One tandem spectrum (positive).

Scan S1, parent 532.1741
- 144.0546 18
- 191.9964 18 = C5H6NO5S+
- 207.0809 14
- 287.0917 9
- 303.0862 12
- 429.1118 81 = C21H21N2O6S+
- 430.1147 12
- 445.1065 100 = C21H21N2O7S+
- 446.1041 10
- 532.1756 19 = C25H30N3O8S+ precursor
Call: Tentatively O=C1C(=O)N(CCN2CCOCC2)C(c2ccco2)C1=C(O)c1ccc(S(=O)(=O)N2CCOCC2)cc1 or a related isomer (C25H29N3O8S, [M+H]+). Eluted at 182 s. Collision energy 15.
Chance of each structure for C25H29N3O8S [M+H]+: 0.40 O=C1C(=O)N(CCN2CCOCC2)C(c2ccco2)C1=C(O)c1ccc(S(=O)(=O)N2CCOCC2)cc1; 0.60 something else

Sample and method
Mass spectrometer: Waters SYNAPT G2-S
